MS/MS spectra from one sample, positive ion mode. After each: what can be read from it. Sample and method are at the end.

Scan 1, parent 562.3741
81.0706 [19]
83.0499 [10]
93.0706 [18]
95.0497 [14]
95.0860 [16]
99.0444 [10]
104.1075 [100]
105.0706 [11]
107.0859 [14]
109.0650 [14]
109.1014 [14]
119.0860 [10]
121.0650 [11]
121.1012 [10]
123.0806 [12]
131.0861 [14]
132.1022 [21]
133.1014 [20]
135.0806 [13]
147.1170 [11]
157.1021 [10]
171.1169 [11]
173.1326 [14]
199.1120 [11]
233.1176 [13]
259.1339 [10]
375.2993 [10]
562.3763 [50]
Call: Main product ions: 132.1022 C6H14NO2+, 104.1075 C5H14NO+. Ion formula probably C32H52NO7+. tR 10.0 min.

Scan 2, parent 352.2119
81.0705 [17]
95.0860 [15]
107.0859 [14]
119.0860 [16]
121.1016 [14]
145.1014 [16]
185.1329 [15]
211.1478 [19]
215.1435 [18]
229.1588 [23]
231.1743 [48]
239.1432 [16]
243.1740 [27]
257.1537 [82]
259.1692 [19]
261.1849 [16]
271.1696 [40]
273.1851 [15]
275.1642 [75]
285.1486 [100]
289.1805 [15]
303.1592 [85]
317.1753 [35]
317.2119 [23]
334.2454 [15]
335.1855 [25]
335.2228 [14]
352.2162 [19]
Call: Fragment formulas: 271.1696 C18H23O2+, 257.1537 C17H21O2+, 231.1743 C16H23O+. Ion C19H30NO5+, likely [M+NH4]+ of C19H26O5; structure open. tR 9.8 min.

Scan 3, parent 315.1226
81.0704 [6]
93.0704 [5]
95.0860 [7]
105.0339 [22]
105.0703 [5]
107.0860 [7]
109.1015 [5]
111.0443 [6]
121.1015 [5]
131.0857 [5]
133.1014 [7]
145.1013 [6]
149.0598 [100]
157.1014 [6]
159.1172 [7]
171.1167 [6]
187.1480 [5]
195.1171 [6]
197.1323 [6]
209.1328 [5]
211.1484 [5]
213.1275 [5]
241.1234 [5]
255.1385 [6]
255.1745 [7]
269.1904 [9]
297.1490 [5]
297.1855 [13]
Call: Main product ions: 149.0598 C9H9O2+, 133.1014 C10H13+, 105.0339 C7H5O+, 95.0860 C7H11+. Likely Diethylene glycol dibenzoate, O=C(OCCOCCOC(=O)c1ccccc1)c1ccccc1 or a close isomer (C18H18O5, [M+H]+). tR 9.9 min.
Possible structures for C18H18O5 [M+H]+ (probability): 30% Diethylene glycol dibenzoate, O=C(OCCOCCOC(=O)c1ccccc1)c1ccccc1; 70% other

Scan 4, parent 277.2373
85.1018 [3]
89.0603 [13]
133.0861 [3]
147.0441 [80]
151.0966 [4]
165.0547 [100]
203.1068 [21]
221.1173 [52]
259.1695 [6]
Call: Composition C15H33O4+; not identified further. Some main peaks are unassigned, so the spectrum may be mixed. tR 10.0 min.

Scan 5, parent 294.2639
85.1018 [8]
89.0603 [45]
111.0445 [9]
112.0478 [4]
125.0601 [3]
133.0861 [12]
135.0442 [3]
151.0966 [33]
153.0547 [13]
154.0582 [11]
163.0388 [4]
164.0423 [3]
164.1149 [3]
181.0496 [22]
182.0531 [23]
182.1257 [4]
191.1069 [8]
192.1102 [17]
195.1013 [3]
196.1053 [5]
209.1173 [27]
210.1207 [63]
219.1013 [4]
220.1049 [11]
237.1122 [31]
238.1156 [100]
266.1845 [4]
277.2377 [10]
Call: Ion C15H36NO4+, likely [M+NH4]+ of C15H32O4; structure open. Some main peaks are unassigned, so the spectrum may be mixed. tR 10.0 min.

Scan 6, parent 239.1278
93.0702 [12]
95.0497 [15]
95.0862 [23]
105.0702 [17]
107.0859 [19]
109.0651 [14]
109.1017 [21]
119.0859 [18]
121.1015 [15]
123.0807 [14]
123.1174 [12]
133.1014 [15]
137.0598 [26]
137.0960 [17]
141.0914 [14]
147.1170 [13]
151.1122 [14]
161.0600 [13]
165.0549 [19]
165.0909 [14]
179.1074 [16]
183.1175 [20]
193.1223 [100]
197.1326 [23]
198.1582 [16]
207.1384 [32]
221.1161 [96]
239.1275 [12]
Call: Ion C13H19O4+, likely [M+H]+ of C13H18O4; structure open. tR 9.9 min.

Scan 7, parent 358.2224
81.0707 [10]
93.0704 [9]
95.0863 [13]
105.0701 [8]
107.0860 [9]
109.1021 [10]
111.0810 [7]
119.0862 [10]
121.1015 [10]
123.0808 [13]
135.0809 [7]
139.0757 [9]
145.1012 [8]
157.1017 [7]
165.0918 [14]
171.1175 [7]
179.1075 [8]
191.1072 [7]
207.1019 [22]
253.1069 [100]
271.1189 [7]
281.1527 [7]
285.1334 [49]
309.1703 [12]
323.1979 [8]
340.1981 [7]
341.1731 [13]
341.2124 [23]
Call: Ion formula probably C18H32NO6+. This scan alone may not settle the call. tR 10.0 min.

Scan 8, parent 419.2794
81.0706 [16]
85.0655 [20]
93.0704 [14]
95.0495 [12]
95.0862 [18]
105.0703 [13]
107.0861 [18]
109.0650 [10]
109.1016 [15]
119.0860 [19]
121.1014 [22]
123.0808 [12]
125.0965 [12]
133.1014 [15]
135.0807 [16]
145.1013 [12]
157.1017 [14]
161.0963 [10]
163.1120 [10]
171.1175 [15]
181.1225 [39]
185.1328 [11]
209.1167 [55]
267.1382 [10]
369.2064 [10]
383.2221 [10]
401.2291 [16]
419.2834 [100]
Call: Fragments with one fitting formula: 135.0807 C9H11O+, 121.1014 C9H13+, 119.0860 C9H11+, 109.1016 C8H13+, 107.0861 C8H11+, 95.0862 C7H11+, 85.0655 C5H9O+, 81.0706 C6H9+. tR 10.0 min.

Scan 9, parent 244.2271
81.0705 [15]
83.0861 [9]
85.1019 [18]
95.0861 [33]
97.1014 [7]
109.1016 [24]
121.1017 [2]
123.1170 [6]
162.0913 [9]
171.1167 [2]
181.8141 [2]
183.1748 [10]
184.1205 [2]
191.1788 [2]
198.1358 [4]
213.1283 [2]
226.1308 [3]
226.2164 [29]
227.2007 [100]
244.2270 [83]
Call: Assigned ions: 227.2007 C14H27O2+, 95.0861 C7H11+. [M+H]+ of C14H29NO2; a weak lead is N-lauroylethanolamine, CCCCCCCCCCCC(=O)NCCO or something close to it. Likely class: Organonitrogen compounds. tR 9.8 min.
Possible structures for C14H29NO2 [M+H]+ (probability): 51% N-lauroylethanolamine, CCCCCCCCCCCC(=O)NCCO; 11% N-(3-hydroxypropyl)undecanamide, CCCCCCCCCCC(=O)NCCCO; 5% 2-aminoethyl dodecanoate, CCCCCCCCCCCC(=O)OCCN; 33% other

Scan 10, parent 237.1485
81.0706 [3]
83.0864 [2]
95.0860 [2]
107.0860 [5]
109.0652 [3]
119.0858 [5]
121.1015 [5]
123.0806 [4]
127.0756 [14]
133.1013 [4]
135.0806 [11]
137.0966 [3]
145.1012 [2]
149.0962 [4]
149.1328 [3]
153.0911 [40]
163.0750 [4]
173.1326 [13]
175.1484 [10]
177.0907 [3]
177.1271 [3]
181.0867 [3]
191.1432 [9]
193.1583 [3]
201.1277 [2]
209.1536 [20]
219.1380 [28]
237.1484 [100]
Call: Ion C14H21O3+, likely [M+H]+ of C14H20O3; structure open. tR 9.9 min.

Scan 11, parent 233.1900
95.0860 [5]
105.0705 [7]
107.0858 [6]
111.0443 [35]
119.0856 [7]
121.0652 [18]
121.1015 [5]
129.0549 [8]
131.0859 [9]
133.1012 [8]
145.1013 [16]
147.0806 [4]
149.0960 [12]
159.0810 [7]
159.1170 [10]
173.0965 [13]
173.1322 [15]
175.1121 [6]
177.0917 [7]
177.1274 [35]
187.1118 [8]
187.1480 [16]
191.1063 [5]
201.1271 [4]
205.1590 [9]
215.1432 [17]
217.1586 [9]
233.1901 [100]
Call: Main product ions: 177.1274 C12H17O+, 121.0652 C8H9O+. Composition C16H25O+; not identified further. tR 9.9 min.

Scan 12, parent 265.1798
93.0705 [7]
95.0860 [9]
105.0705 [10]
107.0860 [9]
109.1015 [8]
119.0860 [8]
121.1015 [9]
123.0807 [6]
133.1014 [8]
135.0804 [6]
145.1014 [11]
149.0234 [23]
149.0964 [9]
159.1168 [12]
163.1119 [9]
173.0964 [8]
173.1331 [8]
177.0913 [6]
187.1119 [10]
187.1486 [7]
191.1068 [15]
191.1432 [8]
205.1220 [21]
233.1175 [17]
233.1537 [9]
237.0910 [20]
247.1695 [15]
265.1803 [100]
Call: Peaks explained: 247.1695 C16H23O2+, 191.1068 C12H15O2+, 159.1168 C12H15+, 145.1014 C11H13+. Composition C16H25O3+; not identified further. tR 9.9 min.

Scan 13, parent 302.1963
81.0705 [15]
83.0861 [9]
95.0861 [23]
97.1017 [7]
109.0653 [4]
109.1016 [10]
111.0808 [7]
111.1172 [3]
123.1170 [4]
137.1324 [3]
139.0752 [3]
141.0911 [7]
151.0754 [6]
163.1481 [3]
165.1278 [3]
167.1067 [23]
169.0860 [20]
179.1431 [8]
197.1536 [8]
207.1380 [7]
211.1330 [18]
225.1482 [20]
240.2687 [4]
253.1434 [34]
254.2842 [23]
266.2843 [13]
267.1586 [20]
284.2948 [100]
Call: Ion C15H28NO5+, likely [M+NH4]+ of C15H24O5; structure open. tR 9.9 min.

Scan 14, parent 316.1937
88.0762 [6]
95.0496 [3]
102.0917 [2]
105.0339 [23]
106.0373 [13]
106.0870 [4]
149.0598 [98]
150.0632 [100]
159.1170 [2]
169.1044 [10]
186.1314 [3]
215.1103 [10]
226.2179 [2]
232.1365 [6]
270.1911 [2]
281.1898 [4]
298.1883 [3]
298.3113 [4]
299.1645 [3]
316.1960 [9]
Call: Ion formula probably C16H30NO3S+. This scan alone may not settle the call. tR 9.9 min.

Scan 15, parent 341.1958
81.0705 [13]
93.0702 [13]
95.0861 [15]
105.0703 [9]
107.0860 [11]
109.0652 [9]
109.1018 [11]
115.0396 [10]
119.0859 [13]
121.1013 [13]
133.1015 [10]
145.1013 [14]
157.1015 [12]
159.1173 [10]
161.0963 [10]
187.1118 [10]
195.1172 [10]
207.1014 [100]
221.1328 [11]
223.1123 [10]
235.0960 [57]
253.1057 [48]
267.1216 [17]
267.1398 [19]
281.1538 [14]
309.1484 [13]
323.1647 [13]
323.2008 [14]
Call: Fragments: 207.1014 C12H15O3+, 145.1013 C11H13+, 121.1013 C9H13+, 119.0859 C9H11+, 95.0861 C7H11+, 93.0702 C7H9+. Ion formula probably C18H29O6+. tR 9.9 min.

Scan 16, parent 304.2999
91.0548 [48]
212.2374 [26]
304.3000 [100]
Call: Main product ions: 212.2374 C14H30N+, 91.0548 C7H7+. [M]+ of C21H38N: Benzododecinium, CCCCCCCCCCCC[N+](C)(C)Cc1ccccc1, or an isomer much like it. Likely class: Benzene and substituted derivatives. tR 10.0 min.
Possible structures for C21H38N [M]+ (probability): 97% Benzododecinium, CCCCCCCCCCCC[N+](C)(C)Cc1ccccc1; 3% other

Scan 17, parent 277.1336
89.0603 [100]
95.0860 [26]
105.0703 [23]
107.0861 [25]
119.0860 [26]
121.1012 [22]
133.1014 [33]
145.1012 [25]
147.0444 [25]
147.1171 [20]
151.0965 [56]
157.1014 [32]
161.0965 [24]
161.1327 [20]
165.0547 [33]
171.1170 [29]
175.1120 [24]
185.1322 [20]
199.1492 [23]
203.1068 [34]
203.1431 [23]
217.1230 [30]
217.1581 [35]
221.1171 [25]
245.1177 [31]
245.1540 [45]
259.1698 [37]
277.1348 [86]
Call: Fragments with one fitting formula: 171.1170 C13H15+, 157.1014 C12H13+, 145.1012 C11H13+, 133.1014 C10H13+, 119.0860 C9H11+, 107.0861 C8H11+, 95.0860 C7H11+, 89.0603 C4H9O2+. Commonly read as 89.0603 (polyethylene glycol unit), though other structures fit. tR 10.0 min.

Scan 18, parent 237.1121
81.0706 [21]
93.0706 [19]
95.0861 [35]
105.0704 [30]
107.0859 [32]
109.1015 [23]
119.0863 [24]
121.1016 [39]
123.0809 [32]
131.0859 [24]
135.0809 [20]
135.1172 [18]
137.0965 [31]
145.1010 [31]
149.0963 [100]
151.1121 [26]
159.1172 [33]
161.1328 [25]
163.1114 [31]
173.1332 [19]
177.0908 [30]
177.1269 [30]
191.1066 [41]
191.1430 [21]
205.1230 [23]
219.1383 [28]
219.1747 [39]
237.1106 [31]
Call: Fragments: 191.1066 C12H15O2+, 149.0963 C10H13O+. Ion C13H17O4+, likely [M+H]+ of C13H16O4; structure open. tR 9.8 min.

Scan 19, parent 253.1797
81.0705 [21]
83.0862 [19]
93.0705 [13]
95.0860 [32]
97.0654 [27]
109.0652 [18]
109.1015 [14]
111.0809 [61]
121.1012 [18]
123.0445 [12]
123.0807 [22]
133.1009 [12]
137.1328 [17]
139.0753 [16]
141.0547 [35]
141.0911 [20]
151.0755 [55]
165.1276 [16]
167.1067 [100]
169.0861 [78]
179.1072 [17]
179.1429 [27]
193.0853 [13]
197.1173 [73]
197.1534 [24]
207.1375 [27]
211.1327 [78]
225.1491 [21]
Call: Fragments: 211.1327 C12H19O3+, 167.1067 C10H15O2+. Ion C15H25O3+, likely [M+H]+ of C15H24O3; structure open. tR 9.9 min.

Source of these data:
Source given for the study: environmental samples
Acquired on: Q Exactive
Preparation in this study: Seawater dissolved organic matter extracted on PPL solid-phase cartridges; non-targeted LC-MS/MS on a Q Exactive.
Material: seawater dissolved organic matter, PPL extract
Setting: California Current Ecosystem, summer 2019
Extract: PPL solid-phase extraction
Study: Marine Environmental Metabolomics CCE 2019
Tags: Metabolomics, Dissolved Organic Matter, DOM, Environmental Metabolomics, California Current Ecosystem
